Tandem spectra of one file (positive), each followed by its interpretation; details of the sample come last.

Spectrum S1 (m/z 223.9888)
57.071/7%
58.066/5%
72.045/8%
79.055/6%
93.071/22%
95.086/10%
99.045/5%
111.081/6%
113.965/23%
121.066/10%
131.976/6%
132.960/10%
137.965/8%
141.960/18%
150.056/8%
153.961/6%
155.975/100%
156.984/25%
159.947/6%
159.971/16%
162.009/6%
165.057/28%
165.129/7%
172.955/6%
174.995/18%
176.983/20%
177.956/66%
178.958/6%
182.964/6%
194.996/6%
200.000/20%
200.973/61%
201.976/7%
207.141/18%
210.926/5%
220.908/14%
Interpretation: Reads as inorganic or metal-containing ion. RT = 3.0 min

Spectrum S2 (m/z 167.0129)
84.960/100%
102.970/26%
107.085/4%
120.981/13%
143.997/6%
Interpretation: Reads as inorganic or metal-containing ion. RT = 2.9 min

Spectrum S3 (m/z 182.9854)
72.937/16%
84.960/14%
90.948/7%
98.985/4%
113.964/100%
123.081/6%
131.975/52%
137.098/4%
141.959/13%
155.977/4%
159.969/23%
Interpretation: Reads as inorganic or metal-containing ion. RT = 2.9 min

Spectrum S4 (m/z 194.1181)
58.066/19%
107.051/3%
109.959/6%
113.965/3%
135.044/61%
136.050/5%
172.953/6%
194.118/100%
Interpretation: C11H16NO2+; most likely C11H15NO2 as [M+H]+. No structure assigned. This scan alone may not settle the call. RT = 2.6 min.
Assigned peaks: 58.066 C3H8N+; 135.044 C8H7O2+ (loss of C3H9N); 194.118 C11H16NO2+ (precursor)

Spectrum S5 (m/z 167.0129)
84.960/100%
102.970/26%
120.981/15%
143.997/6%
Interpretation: Reads as inorganic or metal-containing ion. RT = 3.1 min

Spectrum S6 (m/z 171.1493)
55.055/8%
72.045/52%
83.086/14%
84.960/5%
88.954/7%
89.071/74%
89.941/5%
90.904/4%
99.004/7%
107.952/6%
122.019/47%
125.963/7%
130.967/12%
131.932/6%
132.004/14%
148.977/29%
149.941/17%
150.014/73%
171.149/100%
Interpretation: Composition C9H19N2O+; not identified further. This scan alone may not settle the call. RT = 2.6 min

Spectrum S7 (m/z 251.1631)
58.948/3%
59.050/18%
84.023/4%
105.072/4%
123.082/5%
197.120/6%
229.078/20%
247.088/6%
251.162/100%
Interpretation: Low-mass fragments fit 59.050 C3H7O+. RT = 3.0 min

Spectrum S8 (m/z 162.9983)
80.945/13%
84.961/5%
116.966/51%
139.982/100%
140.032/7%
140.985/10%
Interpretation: Reads as inorganic or metal-containing ion. RT = 2.9 min

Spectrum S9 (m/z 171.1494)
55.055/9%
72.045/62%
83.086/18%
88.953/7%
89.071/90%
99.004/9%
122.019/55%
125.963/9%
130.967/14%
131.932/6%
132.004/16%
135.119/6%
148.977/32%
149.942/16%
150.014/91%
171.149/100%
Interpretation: Composition C9H19N2O+; not identified further. This scan alone may not settle the call. RT = 3.0 min

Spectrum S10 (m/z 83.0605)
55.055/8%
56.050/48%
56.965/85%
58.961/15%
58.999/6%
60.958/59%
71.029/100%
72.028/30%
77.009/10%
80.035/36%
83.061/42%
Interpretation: Tentative composition C4H7N2+. The call may need more than this one scan. Some main peaks are unassigned, so the spectrum may be mixed. RT = 3.1 min

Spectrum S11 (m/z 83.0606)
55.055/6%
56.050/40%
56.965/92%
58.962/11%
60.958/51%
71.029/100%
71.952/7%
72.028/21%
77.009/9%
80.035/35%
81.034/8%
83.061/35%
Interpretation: Tentative composition C4H7N2+. The call may need more than this one scan. Some main peaks are unassigned, so the spectrum may be mixed. RT = 2.9 min

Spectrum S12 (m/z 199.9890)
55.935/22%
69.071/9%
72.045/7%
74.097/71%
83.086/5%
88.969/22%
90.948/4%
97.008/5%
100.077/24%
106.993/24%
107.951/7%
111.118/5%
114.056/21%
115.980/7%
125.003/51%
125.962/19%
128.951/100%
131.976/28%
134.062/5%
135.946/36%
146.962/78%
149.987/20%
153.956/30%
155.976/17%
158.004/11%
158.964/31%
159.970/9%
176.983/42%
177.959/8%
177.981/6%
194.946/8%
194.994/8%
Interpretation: Reads as iron adduct ion (FeC4H13O3Cl+). RT = 2.6 min

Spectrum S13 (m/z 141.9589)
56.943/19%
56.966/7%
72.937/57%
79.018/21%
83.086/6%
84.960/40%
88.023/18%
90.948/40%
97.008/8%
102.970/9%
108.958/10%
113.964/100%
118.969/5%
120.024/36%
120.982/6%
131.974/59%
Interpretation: Reads as inorganic or metal-containing ion. RT = 2.6 min

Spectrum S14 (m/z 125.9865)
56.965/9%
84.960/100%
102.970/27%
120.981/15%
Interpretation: Reads as calcium adduct ion (CaC3H4NO2+). RT = 2.7 min

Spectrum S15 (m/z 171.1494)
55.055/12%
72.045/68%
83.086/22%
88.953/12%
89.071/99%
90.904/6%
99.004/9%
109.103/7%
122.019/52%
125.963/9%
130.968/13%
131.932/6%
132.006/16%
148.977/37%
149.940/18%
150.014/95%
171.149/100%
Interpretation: Composition C9H19N2O+; not identified further. This scan alone may not settle the call. RT = 2.8 min

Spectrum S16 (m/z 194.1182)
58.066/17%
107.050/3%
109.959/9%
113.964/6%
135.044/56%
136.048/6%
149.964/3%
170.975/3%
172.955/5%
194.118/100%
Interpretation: C11H16NO2+; most likely C11H15NO2 as [M+H]+. No structure assigned. This scan alone may not settle the call. RT = 2.9 min.
Assigned peaks: 58.066 C3H8N+; 107.050 C7H7O+ (loss of C4H9NO); 135.044 C8H7O2+ (loss of C3H9N); 194.118 C11H16NO2+ (precursor)

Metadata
Organism: Mus musculus
MS platform: Q-Exactive
Preparation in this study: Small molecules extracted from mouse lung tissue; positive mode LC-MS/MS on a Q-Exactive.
This injection: medium: high-fat diet; genotype: LDLR knockout; method: positive mode LC-MS/MS, Q-Exactive; material: lung tissue
Title: Mouse Lung Tissue Extract
